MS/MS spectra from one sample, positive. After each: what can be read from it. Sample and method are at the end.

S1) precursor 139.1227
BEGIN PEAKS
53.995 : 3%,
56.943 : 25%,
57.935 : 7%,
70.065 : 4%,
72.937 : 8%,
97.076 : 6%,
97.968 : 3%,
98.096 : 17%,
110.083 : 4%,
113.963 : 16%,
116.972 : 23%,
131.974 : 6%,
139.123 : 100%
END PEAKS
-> Reads as inorganic or metal-containing ion. It comes off at 32 s.

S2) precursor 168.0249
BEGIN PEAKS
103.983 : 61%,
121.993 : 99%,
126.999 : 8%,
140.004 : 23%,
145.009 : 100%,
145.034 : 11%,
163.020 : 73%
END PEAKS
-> Reads as magnesium adduct ion (MgC4H6N3O3+). It comes off at 89 s.

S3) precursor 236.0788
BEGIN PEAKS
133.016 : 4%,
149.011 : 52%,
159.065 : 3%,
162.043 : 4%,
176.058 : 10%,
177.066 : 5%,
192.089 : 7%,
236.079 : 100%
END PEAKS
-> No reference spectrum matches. Formula: undetermined. Mass differences fit CO2 to 192.089, C2H4O2 to 176.058. It comes off at 97 s.

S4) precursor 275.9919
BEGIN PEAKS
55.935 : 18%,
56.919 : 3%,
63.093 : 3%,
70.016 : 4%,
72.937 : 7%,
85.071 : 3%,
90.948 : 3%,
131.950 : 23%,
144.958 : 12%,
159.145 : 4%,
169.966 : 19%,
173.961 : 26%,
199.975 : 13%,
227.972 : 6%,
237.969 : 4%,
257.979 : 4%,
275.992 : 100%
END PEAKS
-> Reads as inorganic or metal-containing ion. It comes off at 111 s.

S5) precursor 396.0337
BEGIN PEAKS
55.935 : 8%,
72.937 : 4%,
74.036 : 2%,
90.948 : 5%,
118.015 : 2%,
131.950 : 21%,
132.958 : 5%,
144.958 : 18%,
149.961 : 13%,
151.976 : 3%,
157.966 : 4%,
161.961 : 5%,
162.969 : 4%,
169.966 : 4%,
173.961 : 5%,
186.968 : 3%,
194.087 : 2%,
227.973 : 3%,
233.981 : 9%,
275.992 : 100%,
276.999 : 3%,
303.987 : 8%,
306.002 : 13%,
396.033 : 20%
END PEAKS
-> Reads as inorganic or metal-containing ion. It comes off at 112 s.

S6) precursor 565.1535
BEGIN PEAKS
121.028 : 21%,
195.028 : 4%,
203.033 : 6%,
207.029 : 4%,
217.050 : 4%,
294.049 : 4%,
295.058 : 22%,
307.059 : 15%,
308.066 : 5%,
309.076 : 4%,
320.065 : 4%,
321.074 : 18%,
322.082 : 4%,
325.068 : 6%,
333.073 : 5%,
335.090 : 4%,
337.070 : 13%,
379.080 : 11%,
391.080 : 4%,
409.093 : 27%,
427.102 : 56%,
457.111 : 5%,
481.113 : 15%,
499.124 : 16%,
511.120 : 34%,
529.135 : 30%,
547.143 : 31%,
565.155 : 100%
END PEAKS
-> Isoschaftoside, O=c1cc(-c2ccc(O)cc2)oc2c(C3OC(CO)C(O)C(O)C3O)c(O)c(C3OCC(O)C(O)C3O)c(O)c12 or a close isomer (C26H28O14, [M+H]+). It comes off at 550 s.

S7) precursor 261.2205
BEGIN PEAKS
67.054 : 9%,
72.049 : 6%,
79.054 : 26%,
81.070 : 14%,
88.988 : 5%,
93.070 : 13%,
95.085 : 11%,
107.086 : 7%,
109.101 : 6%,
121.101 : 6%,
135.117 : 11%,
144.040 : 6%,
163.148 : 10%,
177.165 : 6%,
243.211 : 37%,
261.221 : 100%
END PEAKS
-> Composition C18H29O+; not identified further. A better scan would help confirm this. It comes off at 1081 s.
Assigned peaks: 67.054 = C5H7+ (loss of C13H22O); 79.054 = C6H7+ (loss of C12H22O); 81.070 = C6H9+ (loss of C12H20O); 93.070 = C7H9+ (loss of C11H20O); 95.085 = C7H11+ (loss of C11H18O); 107.086 = C8H11+ (loss of C10H18O); 109.101 = C8H13+ (loss of C10H16O); 121.101 = C9H13+ (loss of C9H16O); 135.117 = C10H15+ (loss of C8H14O); 163.148 = C12H19+ (loss of C6H10O); 243.211 = C18H27+ (loss of H2O); 261.221 = C18H29O+ precursor

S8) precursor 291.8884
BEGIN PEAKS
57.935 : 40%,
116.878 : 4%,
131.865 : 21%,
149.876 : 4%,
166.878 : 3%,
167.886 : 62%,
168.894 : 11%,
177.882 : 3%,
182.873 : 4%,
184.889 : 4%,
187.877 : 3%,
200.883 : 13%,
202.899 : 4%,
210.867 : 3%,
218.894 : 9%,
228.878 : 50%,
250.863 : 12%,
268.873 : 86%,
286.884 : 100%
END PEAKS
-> Reads as inorganic or metal-containing ion. It comes off at 1393 s.

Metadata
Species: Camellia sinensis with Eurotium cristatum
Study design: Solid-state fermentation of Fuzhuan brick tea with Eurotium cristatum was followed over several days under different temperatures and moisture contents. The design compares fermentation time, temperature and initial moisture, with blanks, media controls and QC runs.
This injection: medium: 13% initial moisture; setting: 25 C fermentation temperature
Data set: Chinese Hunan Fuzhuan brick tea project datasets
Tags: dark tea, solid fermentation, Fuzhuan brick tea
